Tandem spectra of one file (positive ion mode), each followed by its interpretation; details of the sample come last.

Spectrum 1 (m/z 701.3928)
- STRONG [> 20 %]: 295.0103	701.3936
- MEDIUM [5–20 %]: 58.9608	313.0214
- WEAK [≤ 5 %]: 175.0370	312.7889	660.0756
The ion is C30H62NaO16+. This ion alone may not settle the call. Retention 3.3 min.

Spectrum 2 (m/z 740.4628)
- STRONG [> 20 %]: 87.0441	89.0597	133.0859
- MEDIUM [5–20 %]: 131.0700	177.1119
[M+NH4]+ of C32H66O17, probably HO-PEG16-OH, OCCOCCOCCOCCOCCOCCOCCOCCOCCOCCOCCOCCOCCOCCOCCOCCO. Class: Organooxygen compounds. Retention 3.4 min.
Peak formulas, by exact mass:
131.0700 C6H11O3+
89.0597 C4H9O2+
87.0441 C4H7O2+
Chance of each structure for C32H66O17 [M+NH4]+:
HO-PEG16-OH, OCCOCCOCCOCCOCCOCCOCCOCCOCCOCCOCCOCCOCCOCCOCCOCCO 0.84
other 0.16

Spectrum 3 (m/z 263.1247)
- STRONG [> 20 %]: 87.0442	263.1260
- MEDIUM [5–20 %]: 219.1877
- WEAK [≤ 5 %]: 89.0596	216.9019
Ion C13H20NaO4+, likely [M+Na]+ of C13H20O4; structure open. This scan alone may not settle the call. Retention 3.4 min.
Peak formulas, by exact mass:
263.1260 precursor
89.0596 C4H9O2+
87.0442 C4H7O2+

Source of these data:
Source given for the study: environmental samples
MS platform: Q Exactive
Preparation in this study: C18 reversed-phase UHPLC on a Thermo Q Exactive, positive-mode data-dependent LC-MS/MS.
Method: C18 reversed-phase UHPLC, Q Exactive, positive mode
Study: EMP 500 Metabolomics
Tags: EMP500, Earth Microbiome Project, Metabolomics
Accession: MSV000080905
